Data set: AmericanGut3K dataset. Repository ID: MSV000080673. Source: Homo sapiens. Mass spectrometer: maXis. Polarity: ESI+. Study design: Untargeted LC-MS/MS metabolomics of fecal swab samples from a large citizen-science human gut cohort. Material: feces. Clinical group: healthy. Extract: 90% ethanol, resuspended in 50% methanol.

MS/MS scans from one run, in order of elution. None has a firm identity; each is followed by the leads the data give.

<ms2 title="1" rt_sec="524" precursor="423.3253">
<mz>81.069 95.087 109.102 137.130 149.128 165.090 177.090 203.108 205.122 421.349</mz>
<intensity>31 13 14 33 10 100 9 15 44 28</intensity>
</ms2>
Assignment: Composition C29H43O2+; not identified further.

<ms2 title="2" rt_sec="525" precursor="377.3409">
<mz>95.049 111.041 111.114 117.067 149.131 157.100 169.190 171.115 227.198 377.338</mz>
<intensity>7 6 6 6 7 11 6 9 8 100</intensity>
<ann>"C6H7O+" "" "" "" "C11H17+" "C12H13+" "" "C13H15+" "C14H27O2+" "C25H45O2+ (precursor)"</ann>
</ms2>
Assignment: Best ion formula, uncertain: C25H45O2+. Estimated probability 0.68.
Candidates for C25H44O2 [M+H]+, with the chance of each: 4-nonadecoxyphenol, CCCCCCCCCCCCCCCCCCCOc1ccc(O)cc1, p=0.16 | 3,7,11-Trimethyl-2,6,10-dodecatrienyl decanoate, CCCCCCCCCC(=O)OCC=C(C)CCC=C(C)CCC=C(C)C, p=0.08 | 3-nonadecoxyphenol, CCCCCCCCCCCCCCCCCCCOc1cccc(O)c1, p=0.05 | something else, p=0.71

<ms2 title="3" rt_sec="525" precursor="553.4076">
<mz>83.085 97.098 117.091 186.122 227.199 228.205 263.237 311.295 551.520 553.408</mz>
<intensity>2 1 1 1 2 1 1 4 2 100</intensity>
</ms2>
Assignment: Low-mass fragments fit 117.091 C6H13O2+, 83.085 C6H11+.

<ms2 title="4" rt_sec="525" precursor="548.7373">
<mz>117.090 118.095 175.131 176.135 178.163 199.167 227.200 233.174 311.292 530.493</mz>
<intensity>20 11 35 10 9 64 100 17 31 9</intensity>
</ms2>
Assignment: Low-mass fragments fit 117.090 C6H13O2+.

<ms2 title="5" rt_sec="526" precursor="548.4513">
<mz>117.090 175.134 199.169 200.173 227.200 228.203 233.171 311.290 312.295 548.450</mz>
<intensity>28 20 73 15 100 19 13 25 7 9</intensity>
<ann>"C6H13O2+" "C12H17N+•" "" "" "C14H27O2+" "" "" "" "" "C30H62NO7+ (precursor)"</ann>
</ms2>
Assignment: Best ion formula, uncertain: C30H62NO7+. A better scan would help confirm this. Estimated probability 0.80.

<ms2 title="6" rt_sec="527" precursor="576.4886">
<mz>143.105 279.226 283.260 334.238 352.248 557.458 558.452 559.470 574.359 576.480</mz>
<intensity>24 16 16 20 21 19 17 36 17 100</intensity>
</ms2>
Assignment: No confident match or formula.

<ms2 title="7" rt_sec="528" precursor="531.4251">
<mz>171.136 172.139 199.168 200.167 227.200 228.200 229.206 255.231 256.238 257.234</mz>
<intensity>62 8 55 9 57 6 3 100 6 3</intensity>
<ann>"C10H19O2+" "" "C12H23O2+" "" "" "" "" "C16H31O2+" "" ""</ann>
</ms2>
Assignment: Composition C30H59O7+; not identified further. A better scan would help confirm this. Estimated probability 0.93.

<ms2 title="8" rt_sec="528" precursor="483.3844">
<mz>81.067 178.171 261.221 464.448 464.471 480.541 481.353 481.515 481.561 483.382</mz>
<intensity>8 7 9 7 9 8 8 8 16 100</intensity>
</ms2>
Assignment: Best ion formula, uncertain: C32H51O3+. A better scan would help confirm this.

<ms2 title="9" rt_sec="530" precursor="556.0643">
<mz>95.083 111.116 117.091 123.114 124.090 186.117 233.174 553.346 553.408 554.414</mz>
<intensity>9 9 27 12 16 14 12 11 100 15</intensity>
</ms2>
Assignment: Low-mass fragments fit 117.091 C6H13O2+, 111.116 C8H15+.

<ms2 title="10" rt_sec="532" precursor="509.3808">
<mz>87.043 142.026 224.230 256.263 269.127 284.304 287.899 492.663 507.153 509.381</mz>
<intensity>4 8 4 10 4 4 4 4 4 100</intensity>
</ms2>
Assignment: Best ion formula, uncertain: C30H53O6+. A better scan would help confirm this.

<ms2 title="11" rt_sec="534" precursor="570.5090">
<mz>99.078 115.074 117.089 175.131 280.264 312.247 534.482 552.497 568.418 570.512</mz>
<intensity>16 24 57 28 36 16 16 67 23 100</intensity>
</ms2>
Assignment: Precursor loses H2O to 552.497.

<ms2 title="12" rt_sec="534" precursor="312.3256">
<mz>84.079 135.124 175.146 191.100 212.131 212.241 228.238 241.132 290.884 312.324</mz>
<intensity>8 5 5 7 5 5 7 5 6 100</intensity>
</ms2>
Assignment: Best ion formula, uncertain: C20H42NO+. A better scan would help confirm this.

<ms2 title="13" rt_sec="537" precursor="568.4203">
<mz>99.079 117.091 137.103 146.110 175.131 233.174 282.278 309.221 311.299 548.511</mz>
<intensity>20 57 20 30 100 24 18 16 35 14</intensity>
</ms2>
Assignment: Best ion formula, uncertain: C32H58NO7+.

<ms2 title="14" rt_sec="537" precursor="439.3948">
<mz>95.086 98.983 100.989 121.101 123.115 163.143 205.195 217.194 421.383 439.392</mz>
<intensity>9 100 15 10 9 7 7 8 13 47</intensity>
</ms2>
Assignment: Best ion formula, uncertain: C31H51O+. A better scan would help confirm this. Much of the strong signal is not assigned to this ion.

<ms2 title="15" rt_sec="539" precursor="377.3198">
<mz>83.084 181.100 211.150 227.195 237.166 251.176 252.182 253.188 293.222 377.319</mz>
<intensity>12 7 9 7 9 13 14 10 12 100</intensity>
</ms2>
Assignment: Composition C28H41+; not identified further. A better scan would help confirm this.

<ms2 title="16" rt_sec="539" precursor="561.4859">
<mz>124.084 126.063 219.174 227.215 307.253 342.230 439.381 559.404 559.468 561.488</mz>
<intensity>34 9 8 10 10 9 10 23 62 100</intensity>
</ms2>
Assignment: Unassigned.

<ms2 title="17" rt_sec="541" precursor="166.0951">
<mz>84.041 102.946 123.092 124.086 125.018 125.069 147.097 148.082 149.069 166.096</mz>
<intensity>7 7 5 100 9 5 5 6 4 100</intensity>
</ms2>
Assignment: Formula candidates: C6H13N3NaO+, score 0.17.

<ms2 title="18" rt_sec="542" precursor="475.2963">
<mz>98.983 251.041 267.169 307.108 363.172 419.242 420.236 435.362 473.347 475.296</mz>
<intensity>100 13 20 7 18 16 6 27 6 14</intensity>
<ann>"H4O4P+" "" "C12H28O4P+" "C16H20O4P+" "" "" "" "" "" "C28H44O4P+ (precursor)"</ann>
</ms2>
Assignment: Best ion formula, uncertain: C28H44O4P+. A better scan would help confirm this. Estimated probability 0.82.

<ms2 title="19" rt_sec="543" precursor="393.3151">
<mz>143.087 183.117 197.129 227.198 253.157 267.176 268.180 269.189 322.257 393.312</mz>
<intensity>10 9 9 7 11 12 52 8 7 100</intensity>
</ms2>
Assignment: Best ion formula, uncertain: C28H41O+. A better scan would help confirm this.

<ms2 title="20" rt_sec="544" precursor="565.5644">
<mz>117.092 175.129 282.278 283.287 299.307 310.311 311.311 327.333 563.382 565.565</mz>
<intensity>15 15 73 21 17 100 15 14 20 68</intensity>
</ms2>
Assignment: Best ion formula, uncertain: C36H73N2O2+.

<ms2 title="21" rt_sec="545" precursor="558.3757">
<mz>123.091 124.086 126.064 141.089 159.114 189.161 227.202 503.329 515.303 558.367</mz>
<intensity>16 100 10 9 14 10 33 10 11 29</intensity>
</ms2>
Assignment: Low-mass fragments fit 126.064 C5H8N3O+, 123.091 C7H11N2+.

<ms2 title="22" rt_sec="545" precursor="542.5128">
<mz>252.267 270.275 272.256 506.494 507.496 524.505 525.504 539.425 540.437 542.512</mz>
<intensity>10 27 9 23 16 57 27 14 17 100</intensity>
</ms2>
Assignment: Composition C33H68NO4+; not identified further.

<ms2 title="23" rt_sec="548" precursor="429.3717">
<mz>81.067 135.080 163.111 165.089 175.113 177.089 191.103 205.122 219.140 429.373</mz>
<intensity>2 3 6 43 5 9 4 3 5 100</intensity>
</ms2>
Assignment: Low-mass fragments fit 163.111 C11H15O+, 135.080 C9H11O+.

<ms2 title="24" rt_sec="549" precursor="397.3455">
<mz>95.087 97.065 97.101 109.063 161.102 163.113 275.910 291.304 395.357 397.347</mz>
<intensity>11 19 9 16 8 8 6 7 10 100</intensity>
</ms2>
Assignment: Low-mass fragments fit 97.101 C7H13+.

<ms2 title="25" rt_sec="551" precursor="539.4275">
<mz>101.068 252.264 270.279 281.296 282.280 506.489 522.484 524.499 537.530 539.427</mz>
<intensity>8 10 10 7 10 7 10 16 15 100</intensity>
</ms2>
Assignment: Best ion formula, uncertain: C30H60NaO6+. Another ion of the same compound would help confirm this.

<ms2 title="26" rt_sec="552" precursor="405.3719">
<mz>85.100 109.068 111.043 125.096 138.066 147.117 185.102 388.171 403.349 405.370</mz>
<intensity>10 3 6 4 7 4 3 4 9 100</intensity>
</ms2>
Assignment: C27H49O2+; most likely C27H48O2 as [M+H]+. No structure assigned.

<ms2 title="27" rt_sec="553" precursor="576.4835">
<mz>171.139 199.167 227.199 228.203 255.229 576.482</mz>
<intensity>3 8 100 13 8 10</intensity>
<ann>"" "C12H23O2+" "C14H27O2+" "" "C16H31O2+" "C32H66NO7+ (precursor)"</ann>
</ms2>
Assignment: [M+NH4]+ of C32H62O7; a weak lead is CCCCCCCCCCCC(=O)OCCOCCOCCOCCOC(=O)CCCCCCCCCCC or something close to it. Class: Glycerolipids. Estimated probability 0.66.
Candidates for C32H62O7 [M+NH4]+, with the chance of each: CCCCCCCCCCCC(=O)OCCOCCOCCOCCOC(=O)CCCCCCCCCCC, p=0.66 | something else, p=0.34

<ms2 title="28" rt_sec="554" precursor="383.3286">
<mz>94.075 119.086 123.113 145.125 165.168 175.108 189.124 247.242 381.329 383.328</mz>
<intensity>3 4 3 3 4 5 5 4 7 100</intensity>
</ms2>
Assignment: Composition C27H43O+; not identified further. A better scan would help confirm this.

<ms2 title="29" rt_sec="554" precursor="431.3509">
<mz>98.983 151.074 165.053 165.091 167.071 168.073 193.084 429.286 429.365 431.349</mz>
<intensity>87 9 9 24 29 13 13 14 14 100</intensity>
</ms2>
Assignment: Best ion formula, uncertain: C28H47O3+.

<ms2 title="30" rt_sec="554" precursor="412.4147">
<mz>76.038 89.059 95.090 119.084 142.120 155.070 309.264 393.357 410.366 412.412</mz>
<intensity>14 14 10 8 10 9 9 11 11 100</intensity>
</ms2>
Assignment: Best ion formula, uncertain: C26H54NO2+. A better scan would help confirm this.

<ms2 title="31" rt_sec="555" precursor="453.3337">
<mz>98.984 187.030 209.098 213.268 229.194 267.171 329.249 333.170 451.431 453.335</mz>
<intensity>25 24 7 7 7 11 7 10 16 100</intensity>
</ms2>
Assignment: Best ion formula, uncertain: C30H45O3+. A better scan would help confirm this.

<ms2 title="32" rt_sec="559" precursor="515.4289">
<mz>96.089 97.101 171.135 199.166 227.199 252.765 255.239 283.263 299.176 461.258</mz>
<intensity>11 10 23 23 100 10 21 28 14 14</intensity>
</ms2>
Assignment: Best ion formula, uncertain: C30H59O6+.

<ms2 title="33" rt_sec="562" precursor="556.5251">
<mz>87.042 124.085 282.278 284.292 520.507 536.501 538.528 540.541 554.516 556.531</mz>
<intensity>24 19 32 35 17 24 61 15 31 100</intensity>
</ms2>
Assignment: No confident match or formula.

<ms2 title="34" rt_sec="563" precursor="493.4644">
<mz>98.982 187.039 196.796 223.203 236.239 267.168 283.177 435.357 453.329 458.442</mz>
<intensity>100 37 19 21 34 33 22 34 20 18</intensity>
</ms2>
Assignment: Unassigned.
